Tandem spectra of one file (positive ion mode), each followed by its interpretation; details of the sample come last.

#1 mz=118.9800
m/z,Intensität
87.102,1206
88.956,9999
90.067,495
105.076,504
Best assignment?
Likely inorganic or metal-containing ion. This scan alone may not settle the call. Estimated probability 0.78. RT = 701 s

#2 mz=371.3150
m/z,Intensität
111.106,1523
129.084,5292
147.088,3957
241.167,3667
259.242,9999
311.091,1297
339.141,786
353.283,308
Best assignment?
Ion formula probably C22H43O4+. This scan alone may not settle the call. Much of the strong signal is not assigned to this ion. RT = 702 s

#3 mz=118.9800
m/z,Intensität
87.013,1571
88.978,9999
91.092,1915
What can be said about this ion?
Likely inorganic or metal-containing ion. This scan alone may not settle the call. Estimated probability 0.78. RT = 702 s

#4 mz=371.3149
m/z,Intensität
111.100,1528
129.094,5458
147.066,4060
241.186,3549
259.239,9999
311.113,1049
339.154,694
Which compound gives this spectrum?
Ion formula probably C22H43O4+. This scan alone may not settle the call. Much of the strong signal is not assigned to this ion. RT = 703 s

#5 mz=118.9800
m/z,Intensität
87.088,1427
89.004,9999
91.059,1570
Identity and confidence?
Likely inorganic or metal-containing ion. This scan alone may not settle the call. Estimated probability 0.78. RT = 703 s

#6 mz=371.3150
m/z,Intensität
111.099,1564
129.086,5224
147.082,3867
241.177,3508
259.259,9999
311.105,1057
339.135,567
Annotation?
Ion formula probably C22H43O4+. This scan alone may not settle the call. Much of the strong signal is not assigned to this ion. RT = 704 s

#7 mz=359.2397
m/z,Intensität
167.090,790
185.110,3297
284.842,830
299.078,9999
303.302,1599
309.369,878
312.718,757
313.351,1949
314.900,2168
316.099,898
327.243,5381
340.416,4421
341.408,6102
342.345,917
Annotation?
Likely siloxane background ion. This scan alone may not settle the call. Estimated probability 0.93. RT = 705 s

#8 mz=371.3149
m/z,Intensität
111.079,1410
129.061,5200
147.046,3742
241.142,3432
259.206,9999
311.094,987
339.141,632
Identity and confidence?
Ion formula probably C22H43O4+. This scan alone may not settle the call. Much of the strong signal is not assigned to this ion. RT = 705 s

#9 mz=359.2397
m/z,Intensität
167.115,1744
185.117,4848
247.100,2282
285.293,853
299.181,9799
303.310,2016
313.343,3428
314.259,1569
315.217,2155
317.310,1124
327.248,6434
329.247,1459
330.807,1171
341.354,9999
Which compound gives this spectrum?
Likely siloxane background ion. This scan alone may not settle the call. Estimated probability 0.93. RT = 706 s

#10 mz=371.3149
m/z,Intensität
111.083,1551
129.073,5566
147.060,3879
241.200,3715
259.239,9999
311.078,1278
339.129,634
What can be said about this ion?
Ion formula probably C22H43O4+. This scan alone may not settle the call. Much of the strong signal is not assigned to this ion. RT = 706 s

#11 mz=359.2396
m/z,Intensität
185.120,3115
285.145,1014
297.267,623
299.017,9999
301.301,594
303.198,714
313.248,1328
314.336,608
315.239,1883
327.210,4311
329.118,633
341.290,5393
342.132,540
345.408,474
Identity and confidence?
Likely siloxane background ion. This scan alone may not settle the call. Estimated probability 0.93. RT = 707 s

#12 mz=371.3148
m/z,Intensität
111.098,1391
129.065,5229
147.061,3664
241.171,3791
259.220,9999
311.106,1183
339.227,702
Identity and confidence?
Ion formula probably C22H43O4+. This scan alone may not settle the call. Much of the strong signal is not assigned to this ion. RT = 707 s

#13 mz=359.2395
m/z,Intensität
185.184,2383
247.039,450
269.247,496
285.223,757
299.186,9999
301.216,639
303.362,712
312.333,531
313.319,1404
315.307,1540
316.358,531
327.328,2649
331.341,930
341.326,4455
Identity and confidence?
Likely siloxane background ion. This scan alone may not settle the call. Estimated probability 0.93. RT = 707 s

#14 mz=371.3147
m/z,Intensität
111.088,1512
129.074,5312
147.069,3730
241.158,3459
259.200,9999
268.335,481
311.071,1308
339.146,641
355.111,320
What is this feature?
Ion formula probably C22H43O4+. This scan alone may not settle the call. Much of the strong signal is not assigned to this ion. RT = 708 s

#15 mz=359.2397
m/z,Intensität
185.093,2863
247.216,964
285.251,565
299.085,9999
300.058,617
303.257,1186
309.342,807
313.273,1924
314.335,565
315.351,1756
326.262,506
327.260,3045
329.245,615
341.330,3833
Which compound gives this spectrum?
Likely siloxane background ion. This scan alone may not settle the call. Estimated probability 0.93. RT = 708 s

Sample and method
Organism or sample type: Homo sapiens
Mass spectrometer: LTQ Orbitrap Velos (Thermo Scientific)
Study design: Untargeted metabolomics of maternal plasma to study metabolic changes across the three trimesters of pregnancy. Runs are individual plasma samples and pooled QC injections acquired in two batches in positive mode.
This injection: material: maternal plasma
Title: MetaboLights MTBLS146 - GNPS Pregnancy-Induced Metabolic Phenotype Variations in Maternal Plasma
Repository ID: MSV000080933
